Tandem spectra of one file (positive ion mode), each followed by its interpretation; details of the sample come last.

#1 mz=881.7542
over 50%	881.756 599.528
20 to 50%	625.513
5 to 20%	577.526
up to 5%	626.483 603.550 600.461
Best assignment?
The ion is C55H102NaO6+. A better scan would help confirm this. Observed at 1681 s.

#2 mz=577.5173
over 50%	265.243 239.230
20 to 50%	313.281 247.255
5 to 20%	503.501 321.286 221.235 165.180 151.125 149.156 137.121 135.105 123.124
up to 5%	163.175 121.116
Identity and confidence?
Ion formula probably C37H69O4+. A better scan would help confirm this. Observed at 1682 s.

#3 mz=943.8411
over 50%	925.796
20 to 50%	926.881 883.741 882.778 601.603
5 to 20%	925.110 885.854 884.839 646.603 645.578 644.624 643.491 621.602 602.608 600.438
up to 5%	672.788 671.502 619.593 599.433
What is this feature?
Ion formula probably C59H111N2O6+. Another ion of the same compound would help confirm this. Some main peaks are unassigned, so the spectrum may be mixed. Observed at 1685 s.

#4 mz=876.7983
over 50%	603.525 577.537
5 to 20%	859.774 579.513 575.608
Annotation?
Ion formula probably C55H106NO6+. A better scan would help confirm this. Observed at 1687 s.

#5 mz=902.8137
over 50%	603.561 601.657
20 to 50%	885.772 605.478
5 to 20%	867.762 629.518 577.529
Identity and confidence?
Ion formula probably C57H108NO6+. Observed at 1689 s.
Annotated peaks: 605.478 = C37H65O6+; 603.561 = C39H73NO3+•

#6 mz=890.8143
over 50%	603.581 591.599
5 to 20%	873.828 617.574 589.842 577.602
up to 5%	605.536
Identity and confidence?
The ion is C56H108NO6+. A better scan would help confirm this. Observed at 1693 s.

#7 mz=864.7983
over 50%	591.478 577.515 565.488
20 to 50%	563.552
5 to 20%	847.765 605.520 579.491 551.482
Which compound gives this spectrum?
The ion is C54H106NO6+. A better scan would help confirm this. Some main peaks are unassigned, so the spectrum may be mixed. Observed at 1695 s.

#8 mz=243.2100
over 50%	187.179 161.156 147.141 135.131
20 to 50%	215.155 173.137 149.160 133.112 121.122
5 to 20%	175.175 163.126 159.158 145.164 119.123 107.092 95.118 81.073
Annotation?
The ion is C18H27+. A better scan would help confirm this. Some main peaks are unassigned, so the spectrum may be mixed. Observed at 1699 s.

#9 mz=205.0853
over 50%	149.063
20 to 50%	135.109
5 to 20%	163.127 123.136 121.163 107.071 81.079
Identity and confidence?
Ion formula probably C12H13O3+. A better scan would help confirm this. Some main peaks are unassigned, so the spectrum may be mixed. Observed at 1702 s.

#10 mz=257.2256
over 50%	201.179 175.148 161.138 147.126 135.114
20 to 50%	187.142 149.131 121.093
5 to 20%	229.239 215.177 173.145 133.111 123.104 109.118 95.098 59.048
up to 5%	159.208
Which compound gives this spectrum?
Ion formula probably C19H29+. Some main peaks are unassigned, so the spectrum may be mixed. Observed at 1703 s.

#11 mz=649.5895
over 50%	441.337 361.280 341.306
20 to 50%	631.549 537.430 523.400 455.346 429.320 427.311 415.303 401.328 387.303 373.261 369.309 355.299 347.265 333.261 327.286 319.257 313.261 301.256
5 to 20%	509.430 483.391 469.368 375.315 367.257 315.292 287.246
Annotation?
Ion formula probably C45H77O2+. A better scan would help confirm this. Some main peaks are unassigned, so the spectrum may be mixed. Observed at 1703 s.

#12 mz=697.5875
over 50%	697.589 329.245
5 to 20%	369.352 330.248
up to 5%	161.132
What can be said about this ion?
C47H78NaO2+; most likely C47H78O2 as [M+Na]+. No structure assigned. Observed at 1705 s.
Annotated peaks: 697.589 = C47H78NaO2+ (precursor); 369.352 = C27H45+; 329.245 = C20H34NaO2+; 161.132 = C12H17+

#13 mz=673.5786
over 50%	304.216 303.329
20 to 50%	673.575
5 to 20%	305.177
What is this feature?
The ion is C45H76NaO2+. The selected precursor is its M+2 isotope peak. Observed at 1706 s.

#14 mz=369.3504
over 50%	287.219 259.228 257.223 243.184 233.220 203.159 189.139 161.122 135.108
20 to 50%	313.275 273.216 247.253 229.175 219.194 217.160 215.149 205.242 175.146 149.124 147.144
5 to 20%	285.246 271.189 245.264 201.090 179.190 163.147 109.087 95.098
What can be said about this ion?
Ion formula probably C27H45+. A better scan would help confirm this. Some main peaks are unassigned, so the spectrum may be mixed. Observed at 1708 s.

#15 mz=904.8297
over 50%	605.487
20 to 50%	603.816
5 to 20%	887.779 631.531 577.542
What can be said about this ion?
Ion formula probably C57H110NO6+. Some main peaks are unassigned, so the spectrum may be mixed. Observed at 1711 s.

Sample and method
Sample origin: Homo sapiens
Run details: material: plasma; method: LC-MS positive mode, Orbitrap Velos, CSH column; extract: modified Folch chloroform/methanol
Dataset: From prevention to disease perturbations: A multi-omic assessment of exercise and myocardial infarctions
